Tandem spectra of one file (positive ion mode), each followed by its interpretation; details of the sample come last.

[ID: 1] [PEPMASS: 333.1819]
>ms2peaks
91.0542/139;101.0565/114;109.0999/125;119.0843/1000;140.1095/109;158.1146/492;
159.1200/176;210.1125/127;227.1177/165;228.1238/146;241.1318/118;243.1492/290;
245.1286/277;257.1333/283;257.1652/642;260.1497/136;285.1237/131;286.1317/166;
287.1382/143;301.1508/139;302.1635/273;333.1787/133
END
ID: Likely calcium adduct ion: CaC14H31NO5+. Confidence 0.55. Observed at 3.8 min.

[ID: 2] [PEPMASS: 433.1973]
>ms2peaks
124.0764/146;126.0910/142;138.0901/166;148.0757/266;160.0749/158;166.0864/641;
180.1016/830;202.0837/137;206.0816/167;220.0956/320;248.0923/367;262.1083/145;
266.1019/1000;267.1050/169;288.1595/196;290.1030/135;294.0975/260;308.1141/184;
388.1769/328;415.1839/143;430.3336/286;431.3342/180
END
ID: Precursor loses H2O to 415.1839. By mass alone: 166.0864 C9H12NO2+, 126.0910 C7H12NO+. Observed at 3.8 min.

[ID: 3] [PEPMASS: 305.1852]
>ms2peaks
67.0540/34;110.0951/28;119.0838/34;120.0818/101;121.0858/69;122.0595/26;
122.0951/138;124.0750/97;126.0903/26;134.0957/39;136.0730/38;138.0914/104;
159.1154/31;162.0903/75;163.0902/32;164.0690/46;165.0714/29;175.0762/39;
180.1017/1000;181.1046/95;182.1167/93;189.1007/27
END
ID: By mass alone: 138.0914 C8H12NO+, 122.0951 C8H12N+, 121.0858 C5H13O3+. Ranked ion formulas (unconfirmed): C17H25N2O3+ (score 0.23, explains 68%). Observed at 3.8 min.

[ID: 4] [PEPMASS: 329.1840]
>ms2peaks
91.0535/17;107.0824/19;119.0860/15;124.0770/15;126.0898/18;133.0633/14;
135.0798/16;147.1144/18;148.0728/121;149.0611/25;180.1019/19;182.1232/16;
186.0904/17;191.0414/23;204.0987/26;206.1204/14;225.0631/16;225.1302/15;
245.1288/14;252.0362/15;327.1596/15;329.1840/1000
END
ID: Assigned ions: 204.0987 C10H15NNaO2+, 191.0414 C7H8N2NaO3+, 186.0904 C12H12NO+, 180.1019 C10H14NO2+, 148.0728 C7H11NNaO+, 91.0535 C7H7+. Likely formula C17H26N2O3 ([M+Na]+, ion C17H26N2NaO3+). Confidence 0.81. Observed at 3.8 min.
Ranked candidates for C17H26N2O3 [M+Na]+: Soquinolol, CC(C)(C)NCC(O)COc1cccc2c1CCN(C=O)C2 (13%); 8-[[4-(dimethylamino)benzoyl]amino]octanoic acid, CN(C)c1ccc(C(=O)NCCCCCCCC(=O)O)cc1 (4%); methyl 7-[[4-(dimethylamino)benzoyl]amino]heptanoate, COC(=O)CCCCCCNC(=O)c1ccc(N(C)C)cc1 (3%); something else (80%)

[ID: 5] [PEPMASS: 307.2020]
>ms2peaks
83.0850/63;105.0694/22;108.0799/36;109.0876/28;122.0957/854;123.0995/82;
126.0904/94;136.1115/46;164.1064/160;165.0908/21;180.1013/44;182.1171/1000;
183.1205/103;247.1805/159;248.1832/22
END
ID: Precursor loses C2H4O2 to 247.1805. Tentative composition C17H27N2O3+. Confidence 0.51. Observed at 3.9 min.

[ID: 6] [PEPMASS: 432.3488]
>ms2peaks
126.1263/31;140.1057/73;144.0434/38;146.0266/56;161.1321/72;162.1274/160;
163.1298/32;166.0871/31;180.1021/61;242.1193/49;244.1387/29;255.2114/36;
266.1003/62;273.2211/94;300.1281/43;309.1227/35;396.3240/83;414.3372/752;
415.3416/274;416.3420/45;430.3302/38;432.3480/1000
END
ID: Precursor loses H2O to 414.3372, 2 H2O to 396.3240. Main product ions: 273.2211 C19H29O+, 162.1274 C11H16N+. Likely formula C27H45NO3 ([M+H]+, ion C27H46NO3+). Observed at 4.0 min.

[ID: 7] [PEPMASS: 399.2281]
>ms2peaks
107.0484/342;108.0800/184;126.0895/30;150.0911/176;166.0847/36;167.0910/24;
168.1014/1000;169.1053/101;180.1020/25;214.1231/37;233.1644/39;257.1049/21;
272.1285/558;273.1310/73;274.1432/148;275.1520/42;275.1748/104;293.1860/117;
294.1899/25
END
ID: Likely formula C23H30N2O4 ([M+H]+, ion C23H31N2O4+). This scan alone may not settle the call. Confidence 0.79. Observed at 4.0 min.

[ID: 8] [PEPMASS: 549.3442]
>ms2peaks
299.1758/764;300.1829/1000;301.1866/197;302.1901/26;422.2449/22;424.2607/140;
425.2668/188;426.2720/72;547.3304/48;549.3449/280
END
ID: Likely formula C32H44N4O4 ([M+H]+, ion C32H45N4O4+). Likely class: Tetrapyrroles and derivatives. This scan alone may not settle the call. Confidence 0.87. Observed at 4.0 min.

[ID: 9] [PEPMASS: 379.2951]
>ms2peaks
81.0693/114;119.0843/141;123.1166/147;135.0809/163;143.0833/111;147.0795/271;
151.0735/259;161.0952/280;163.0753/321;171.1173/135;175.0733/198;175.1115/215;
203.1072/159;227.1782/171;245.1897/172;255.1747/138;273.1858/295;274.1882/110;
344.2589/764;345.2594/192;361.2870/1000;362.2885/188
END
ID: Composition C22H39N2O3+; not identified further. This scan alone may not settle the call. Observed at 4.2 min.

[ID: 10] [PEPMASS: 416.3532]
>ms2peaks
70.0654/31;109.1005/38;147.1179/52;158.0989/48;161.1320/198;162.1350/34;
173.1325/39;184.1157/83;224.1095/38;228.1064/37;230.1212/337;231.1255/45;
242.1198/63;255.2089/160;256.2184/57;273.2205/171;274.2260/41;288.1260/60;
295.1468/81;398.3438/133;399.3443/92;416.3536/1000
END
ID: By mass alone: 173.1325 C13H17+, 161.1320 C12H17+, 109.1005 C8H13+, 70.0654 C4H8N+. Observed at 4.3 min.

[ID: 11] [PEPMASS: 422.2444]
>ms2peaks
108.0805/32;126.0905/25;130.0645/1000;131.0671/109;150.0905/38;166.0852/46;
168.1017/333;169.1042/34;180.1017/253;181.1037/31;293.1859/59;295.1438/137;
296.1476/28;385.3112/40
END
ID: Peaks explained: 295.1438 C18H19N2O2+, 293.1859 C16H25N2O3+, 180.1017 C10H14NO2+, 168.1017 C9H14NO2+, 166.0852 C9H12NO2+, 130.0645 C9H8N+. Likely formula C25H31N3O3 ([M+H]+, ion C25H32N3O3+). Confidence 0.89. Observed at 4.4 min.

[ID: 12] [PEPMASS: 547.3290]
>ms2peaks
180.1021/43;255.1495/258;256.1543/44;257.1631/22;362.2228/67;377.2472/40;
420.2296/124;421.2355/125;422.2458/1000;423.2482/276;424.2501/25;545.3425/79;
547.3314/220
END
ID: Likely formula C32H42N4O4 ([M+H]+, ion C32H43N4O4+). Confidence 0.78. Observed at 4.5 min.

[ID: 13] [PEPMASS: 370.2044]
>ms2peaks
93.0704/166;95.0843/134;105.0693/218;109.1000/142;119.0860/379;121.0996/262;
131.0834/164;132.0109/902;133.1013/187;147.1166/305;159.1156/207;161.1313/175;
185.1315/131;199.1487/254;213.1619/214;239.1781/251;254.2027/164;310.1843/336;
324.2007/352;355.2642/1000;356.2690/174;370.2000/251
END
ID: Tentative composition C19H32NO4S+. This scan alone may not settle the call. Observed at 4.5 min.

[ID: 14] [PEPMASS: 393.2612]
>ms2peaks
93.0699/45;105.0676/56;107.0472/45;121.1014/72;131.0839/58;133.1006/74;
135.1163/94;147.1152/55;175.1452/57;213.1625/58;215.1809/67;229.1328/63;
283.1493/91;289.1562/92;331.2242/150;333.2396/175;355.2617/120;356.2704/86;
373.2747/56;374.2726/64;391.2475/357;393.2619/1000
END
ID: Precursor loses C2H4O2 to 333.2396. Tentative composition C21H38NaO5+. This scan alone may not settle the call. Observed at 4.5 min.

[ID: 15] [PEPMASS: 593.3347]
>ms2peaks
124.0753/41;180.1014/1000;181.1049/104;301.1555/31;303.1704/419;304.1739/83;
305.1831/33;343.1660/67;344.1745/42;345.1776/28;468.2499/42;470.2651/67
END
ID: Fragments: 344.1745 C22H22N3O+, 303.1704 C17H23N2O3+, 180.1014 C10H14NO2+, 124.0753 C7H10NO+. [M+H]+ of C33H44N4O6; best candidate, uncertain: Urobilinogen, CCC1=C(C)C(Cc2[nH]c(Cc3[nH]c(CC4NC(=O)C(C)=C4CC)c(C)c3CCC(=O)O)c(CCC(=O)O)c2C)NC1=O. Likely class: Tetrapyrroles and derivatives. Confidence 0.65. Observed at 4.6 min.
Ranked candidates for C33H44N4O6 [M+H]+: Urobilinogen, CCC1=C(C)C(Cc2[nH]c(Cc3[nH]c(CC4NC(=O)C(C)=C4CC)c(C)c3CCC(=O)O)c(CCC(=O)O)c2C)NC1=O (65%); CCC1=C(C)C(Cc2[nH]c(Cc3[nH]c(CC4NC(=O)C(CC)=C4C)c(C)c3CCC(=O)O)c(CCC(=O)O)c2C)NC1=O (6%); something else (29%)

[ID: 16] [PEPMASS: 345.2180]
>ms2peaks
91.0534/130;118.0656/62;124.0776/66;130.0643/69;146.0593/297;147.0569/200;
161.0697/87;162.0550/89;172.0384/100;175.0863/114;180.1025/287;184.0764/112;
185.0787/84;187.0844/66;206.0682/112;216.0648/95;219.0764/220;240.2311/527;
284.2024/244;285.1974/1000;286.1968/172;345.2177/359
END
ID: By mass alone: 130.0643 C9H8N+, 91.0534 C7H7+. Observed at 4.6 min.

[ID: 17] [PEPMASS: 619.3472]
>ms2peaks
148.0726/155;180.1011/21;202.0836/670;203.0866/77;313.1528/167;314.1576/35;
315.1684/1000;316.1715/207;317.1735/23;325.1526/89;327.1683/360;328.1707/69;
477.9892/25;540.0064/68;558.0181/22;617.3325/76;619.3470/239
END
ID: Fragment formulas: 315.1684 C18H23N2O3+, 202.0836 C10H13NNaO2+. [M+Na]+ of C33H48N4O6, probably Stercobilinogen, CCC1C(=O)NC(Cc2[nH]c(Cc3[nH]c(CC4NC(=O)C(C)C4CC)c(C)c3CCC(=O)O)c(CCC(=O)O)c2C)C1C. Confidence 0.71. Observed at 4.6 min.
Ranked candidates for C33H48N4O6 [M+Na]+: Stercobilinogen, CCC1C(=O)NC(Cc2[nH]c(Cc3[nH]c(CC4NC(=O)C(C)C4CC)c(C)c3CCC(=O)O)c(CCC(=O)O)c2C)C1C (71%); something else (29%)

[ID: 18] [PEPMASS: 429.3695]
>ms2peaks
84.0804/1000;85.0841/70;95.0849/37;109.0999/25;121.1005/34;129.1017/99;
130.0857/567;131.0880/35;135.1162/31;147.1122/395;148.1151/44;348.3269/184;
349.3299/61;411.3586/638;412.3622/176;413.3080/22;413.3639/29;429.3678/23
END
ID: Peaks explained: 411.3586 C24H47N2O3+, 147.1122 C6H15N2O2+, 130.0857 C6H12NO2+, 84.0804 C5H10N+. Tentatively 6-amino-2-(12-hydroxyoctadecanoylamino)hexanoic acid, CCCCCCC(O)CCCCCCCCCCC(=O)NC(CCCCN)C(=O)O or a related isomer (C24H48N2O4, [M+H]+). Likely class: Carboxylic acids and derivatives. Confidence 0.52. Observed at 4.8 min.
Ranked candidates for C24H48N2O4 [M+H]+: 6-amino-2-(12-hydroxyoctadecanoylamino)hexanoic acid, CCCCCCC(O)CCCCCCCCCCC(=O)NC(CCCCN)C(=O)O (26%); CCCCCCC(O)CCCCCCCCCCC(=O)NCCCCC(N)C(=O)O (in silico) (3%); something else (71%)

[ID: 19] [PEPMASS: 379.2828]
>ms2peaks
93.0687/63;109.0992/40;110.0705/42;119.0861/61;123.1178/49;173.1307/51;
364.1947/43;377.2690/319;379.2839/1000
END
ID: Composition C23H39O4+; not identified further. This scan alone may not settle the call. Observed at 5.0 min.

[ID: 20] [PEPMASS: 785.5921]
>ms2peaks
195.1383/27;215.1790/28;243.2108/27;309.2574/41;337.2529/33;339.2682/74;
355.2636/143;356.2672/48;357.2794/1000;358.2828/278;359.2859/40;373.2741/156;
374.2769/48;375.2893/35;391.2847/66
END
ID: Composition C48H81O8+; not identified further. Another ion of the same compound would help confirm this. Observed at 5.1 min.

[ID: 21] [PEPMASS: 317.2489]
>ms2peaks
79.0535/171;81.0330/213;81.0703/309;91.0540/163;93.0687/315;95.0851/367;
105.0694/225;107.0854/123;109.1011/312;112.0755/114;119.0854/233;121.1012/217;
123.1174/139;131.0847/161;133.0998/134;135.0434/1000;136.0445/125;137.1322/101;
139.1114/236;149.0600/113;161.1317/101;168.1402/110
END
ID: Composition C21H33O2+; not identified further. This scan alone may not settle the call. Confidence 0.91. Observed at 5.2 min.

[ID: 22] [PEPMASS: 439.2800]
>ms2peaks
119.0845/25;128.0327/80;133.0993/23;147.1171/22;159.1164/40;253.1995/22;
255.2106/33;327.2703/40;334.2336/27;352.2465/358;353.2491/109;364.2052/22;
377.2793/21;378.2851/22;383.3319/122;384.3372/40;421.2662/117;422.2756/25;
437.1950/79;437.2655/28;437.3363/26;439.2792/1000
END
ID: Precursor loses H2O to 421.2662. By mass alone: 159.1164 C12H15+, 119.0845 C9H11+. Observed at 5.3 min.

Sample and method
Source: Homo sapiens
MS platform: maXis
Run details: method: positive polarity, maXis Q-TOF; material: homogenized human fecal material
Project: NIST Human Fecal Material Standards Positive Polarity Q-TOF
